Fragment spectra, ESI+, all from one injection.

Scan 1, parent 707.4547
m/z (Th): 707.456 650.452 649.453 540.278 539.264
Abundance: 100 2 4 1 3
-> Ion formula probably C34H68NaO13+. Observed at 6.4 min.

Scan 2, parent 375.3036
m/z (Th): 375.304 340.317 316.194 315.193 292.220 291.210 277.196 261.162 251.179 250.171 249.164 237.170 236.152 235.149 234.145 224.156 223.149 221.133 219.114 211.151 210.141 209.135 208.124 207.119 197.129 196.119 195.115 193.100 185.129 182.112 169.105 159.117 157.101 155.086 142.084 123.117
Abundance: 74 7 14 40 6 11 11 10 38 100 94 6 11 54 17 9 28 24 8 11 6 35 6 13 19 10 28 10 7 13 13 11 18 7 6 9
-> Ion formula probably C28H39+. This ion alone may not settle the call. Observed at 6.6 min.
Peak assignments: 375.304 = C28H39+ (precursor) | 291.210 = C22H27+ loss of C6H12 | 277.196 = C21H25+ loss of C7H14 | 251.179 = C19H23+ loss of C9H16 | 250.171 = C19H22+• | 249.164 = C19H21+ loss of C9H18 | 235.149 = C18H19+ loss of C10H20 | 223.149 = C17H19+ loss of C11H20 | 221.133 = C17H17+ loss of C11H22 | 207.119 = C16H15+ loss of C12H24 | 159.117 = C12H15+ | 157.101 = C12H13+ | 155.086 = C12H11+ | 123.117 = C9H15+

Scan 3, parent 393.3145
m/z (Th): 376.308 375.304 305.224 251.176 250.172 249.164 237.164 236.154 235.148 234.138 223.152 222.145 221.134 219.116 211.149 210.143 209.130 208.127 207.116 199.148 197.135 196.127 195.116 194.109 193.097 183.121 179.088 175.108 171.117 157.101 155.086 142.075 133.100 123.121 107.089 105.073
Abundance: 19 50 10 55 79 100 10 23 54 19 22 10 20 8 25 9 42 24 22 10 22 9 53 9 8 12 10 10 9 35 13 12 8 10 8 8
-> Ion formula probably C28H41O+. Observed at 6.6 min.
Peak assignments: 375.304 = C28H39+ loss of H2O | 250.172 = C19H22+• | 249.164 = C19H21+ loss of C9H20O | 237.164 = C18H21+ loss of C10H20O | 235.148 = C18H19+ loss of C10H22O | 221.134 = C17H17+ loss of C11H24O | 211.149 = C16H19+ loss of C12H22O | 208.127 = C16H16+• | 207.116 = C16H15+ loss of C12H26O | 199.148 = C15H19+ loss of C13H22O | 171.117 = C13H15+ | 157.101 = C12H13+ | 155.086 = C12H11+

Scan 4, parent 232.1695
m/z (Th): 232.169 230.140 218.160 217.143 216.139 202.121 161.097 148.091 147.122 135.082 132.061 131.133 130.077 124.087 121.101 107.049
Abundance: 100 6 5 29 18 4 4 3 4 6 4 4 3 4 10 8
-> Composition C15H22NO+; not identified further. A better scan would help confirm this. Observed at 6.6 min.

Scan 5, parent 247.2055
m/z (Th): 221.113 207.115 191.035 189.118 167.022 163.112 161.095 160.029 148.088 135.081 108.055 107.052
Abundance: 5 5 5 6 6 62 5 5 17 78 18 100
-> Ion formula probably C17H27O+. Observed at 6.6 min.
Peak assignments: 163.112 = C11H15O+ loss of C6H12 | 135.081 = C9H11O+ loss of C8H16

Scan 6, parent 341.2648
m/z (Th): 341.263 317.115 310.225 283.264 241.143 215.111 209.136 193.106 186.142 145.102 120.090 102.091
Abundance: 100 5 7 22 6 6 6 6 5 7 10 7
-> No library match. Formula: undetermined. Mass differences fit CH5N to 310.225. Observed at 6.7 min.

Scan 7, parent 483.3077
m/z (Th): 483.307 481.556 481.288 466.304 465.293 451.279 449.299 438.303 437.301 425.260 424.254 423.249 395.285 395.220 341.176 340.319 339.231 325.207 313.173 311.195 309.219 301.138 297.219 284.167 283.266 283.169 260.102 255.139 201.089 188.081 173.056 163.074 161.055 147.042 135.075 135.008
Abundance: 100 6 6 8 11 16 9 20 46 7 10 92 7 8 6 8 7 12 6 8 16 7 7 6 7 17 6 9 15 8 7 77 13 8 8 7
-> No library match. Ranked ion formulas (unconfirmed): C26H39N6O3+ (80% of fragment height). Low-mass fragments fit 173.056 C6H9N2O4+. Observed at 6.8 min.

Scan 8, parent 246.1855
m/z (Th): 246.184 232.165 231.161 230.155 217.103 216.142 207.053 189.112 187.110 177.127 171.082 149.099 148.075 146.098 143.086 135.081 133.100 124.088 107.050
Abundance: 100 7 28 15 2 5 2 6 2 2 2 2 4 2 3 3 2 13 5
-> Composition C16H24NO+; not identified further. A better scan would help confirm this. Observed at 6.8 min.

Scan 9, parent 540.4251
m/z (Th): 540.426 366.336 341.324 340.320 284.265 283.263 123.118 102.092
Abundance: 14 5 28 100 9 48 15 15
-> C31H58NO6+; most likely C31H57NO6 as [M+H]+. No structure assigned. Class: Fatty Acyls. Observed at 6.8 min.
Peak assignments: 540.426 = C31H58NO6+ (precursor) | 366.336 = C23H44NO2+ loss of C8H14O4 | 340.320 = C21H42NO2+ | 283.263 = C18H35O2+ | 123.118 = C9H15+ | 102.092 = C5H12NO+
Possible structures for C31H57NO6 [M+H]+ (probability): CCCCCCCCCCCCCCCC(=O)OCCN1C(C)(C)CC(OC(=O)CCC(=O)O)CC1(C)C (in silico) 0.23 | other 0.77

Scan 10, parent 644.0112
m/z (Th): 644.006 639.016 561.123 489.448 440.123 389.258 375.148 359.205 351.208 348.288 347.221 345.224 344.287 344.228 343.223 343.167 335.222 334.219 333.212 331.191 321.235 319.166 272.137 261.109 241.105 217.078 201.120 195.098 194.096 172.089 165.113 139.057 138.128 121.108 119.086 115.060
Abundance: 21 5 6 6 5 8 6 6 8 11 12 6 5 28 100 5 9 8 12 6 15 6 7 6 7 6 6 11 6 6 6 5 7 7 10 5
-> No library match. Formula: undetermined. Low-mass fragments fit 138.128 C9H16N+, 119.086 C9H11+. Observed at 6.9 min.

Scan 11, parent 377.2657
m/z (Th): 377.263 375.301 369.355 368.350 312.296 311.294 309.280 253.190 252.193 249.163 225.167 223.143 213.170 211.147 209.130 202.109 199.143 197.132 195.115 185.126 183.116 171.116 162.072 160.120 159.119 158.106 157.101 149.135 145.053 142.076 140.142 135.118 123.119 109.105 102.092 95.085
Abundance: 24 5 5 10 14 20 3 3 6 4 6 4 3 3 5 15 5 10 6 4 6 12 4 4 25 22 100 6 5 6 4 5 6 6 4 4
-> Probably MG 18:2, C21H38O4, as [M+Na]+. This ion alone may not settle the call. Observed at 6.9 min.
Peak assignments: 197.132 = C15H17+ loss of C6H21NaO4 | 171.116 = C13H15+ | 157.101 = C12H13+ | 135.118 = C10H15+

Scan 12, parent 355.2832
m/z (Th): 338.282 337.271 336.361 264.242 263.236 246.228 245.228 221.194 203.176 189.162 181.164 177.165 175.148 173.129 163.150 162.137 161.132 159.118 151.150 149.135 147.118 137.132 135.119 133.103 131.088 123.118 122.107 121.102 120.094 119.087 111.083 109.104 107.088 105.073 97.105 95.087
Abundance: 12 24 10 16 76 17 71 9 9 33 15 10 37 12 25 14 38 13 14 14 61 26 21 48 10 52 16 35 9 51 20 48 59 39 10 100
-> Composition C21H39O4+; not identified further. A better scan would help confirm this. Observed at 6.9 min.

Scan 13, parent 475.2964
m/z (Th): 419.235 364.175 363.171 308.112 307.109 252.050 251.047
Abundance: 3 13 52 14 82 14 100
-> C28H44O4P+; most likely C28H43O4P as [M+H]+. No structure assigned. Class: Organic phosphoric acids and derivatives. Observed at 7.0 min.
Peak assignments: 363.171 = C20H28O4P+ loss of C8H16 | 307.109 = C16H20O4P+ loss of C12H24 | 251.047 = C12H12O4P+
Possible structures for C28H43O4P [M+H]+ (probability): bis(2,4-ditert-butylphenyl) hydrogen phosphate, CC(C)(C)c1ccc(OP(=O)(O)Oc2ccc(C(C)(C)C)cc2C(C)(C)C)c(C(C)(C)C)c1 0.30 | bis(2,6-ditert-butylphenyl) hydrogen phosphate, CC(C)(C)c1cccc(C(C)(C)C)c1OP(=O)(O)Oc1c(C(C)(C)C)cccc1C(C)(C)C 0.07 | CC(C)(C)CC(C)(C)c1ccc(OP(=O)(O)Oc2ccc(C(C)(C)CC(C)(C)C)cc2)cc1 0.04 | bis(3,5-ditert-butylphenyl) hydrogen phosphate, CC(C)(C)c1cc(OP(=O)(O)Oc2cc(C(C)(C)C)cc(C(C)(C)C)c2)cc(C(C)(C)C)c1 0.03 | other 0.56

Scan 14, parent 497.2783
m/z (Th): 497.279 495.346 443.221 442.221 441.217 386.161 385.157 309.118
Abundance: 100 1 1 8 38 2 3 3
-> [M+H]+ of C24H40N4O5S; best candidate, uncertain: Cc1c(C)c(S(=O)(=O)NC(N)=NCCCC(N)C(=O)OC(C)(C)C)c(C)c2c1OC(C)(C)CC2. A better scan would help confirm this. Observed at 7.0 min.
Peak assignments: 497.279 = C24H41N4O5S+ (precursor) | 441.217 = C20H33N4O5S+ loss of C4H8 | 385.157 = C16H25N4O5S+ loss of C8H16 | 309.118 = C16H21O4S+ loss of C8H20N4O
Possible structures for C24H40N4O5S [M+H]+ (probability): Cc1c(C)c(S(=O)(=O)NC(N)=NCCCC(N)C(=O)OC(C)(C)C)c(C)c2c1OC(C)(C)CC2 0.52 | other 0.48

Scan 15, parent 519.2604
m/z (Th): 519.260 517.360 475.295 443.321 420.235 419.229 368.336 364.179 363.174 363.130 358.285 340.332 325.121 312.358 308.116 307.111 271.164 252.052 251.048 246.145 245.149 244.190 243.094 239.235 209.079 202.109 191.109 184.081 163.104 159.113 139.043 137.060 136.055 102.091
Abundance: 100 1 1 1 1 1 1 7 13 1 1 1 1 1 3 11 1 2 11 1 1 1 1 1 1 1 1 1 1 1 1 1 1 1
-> Ion formula probably C24H40N4NaO5S+. This ion alone may not settle the call. Observed at 7.0 min.
Peak assignments: 519.260 = C24H40N4NaO5S+ (precursor) | 420.235 = C22H34N3O3S+ loss of C2H6NNaO2 | 271.164 = C11H24N2NaO4+ | 202.109 = C9H16NO4+ | 191.109 = C12H15O2+ | 159.113 = C7H15N2O2+ | 139.043 = C4H11O3S+ | 137.060 = C8H9O2+ | 136.055 = C3H10N3OS+ | 102.091 = C5H12NO+

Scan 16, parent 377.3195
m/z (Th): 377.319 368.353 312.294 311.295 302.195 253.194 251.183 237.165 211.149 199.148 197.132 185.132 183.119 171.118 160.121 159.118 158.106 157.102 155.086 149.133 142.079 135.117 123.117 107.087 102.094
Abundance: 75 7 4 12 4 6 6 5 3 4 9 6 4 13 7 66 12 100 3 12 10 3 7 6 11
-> Ion formula probably C28H41+. Observed at 7.2 min.
Peak assignments: 377.319 = C28H41+ (precursor) | 253.194 = C19H25+ loss of C9H16 | 237.165 = C18H21+ loss of C10H20 | 199.148 = C15H19+ loss of C13H22 | 197.132 = C15H17+ loss of C13H24 | 185.132 = C14H17+ loss of C14H24 | 171.118 = C13H15+ | 159.118 = C12H15+ | 157.102 = C12H13+ | 149.133 = C11H17+ | 142.079 = C11H10+• | 123.117 = C9H15+

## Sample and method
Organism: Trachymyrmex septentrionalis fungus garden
MS platform: maXis
This injection: extract: dichloromethane:methanol 2:1; material: fungus garden; method: C18 reversed phase, ESI positive, maXis Q-TOF
Dataset: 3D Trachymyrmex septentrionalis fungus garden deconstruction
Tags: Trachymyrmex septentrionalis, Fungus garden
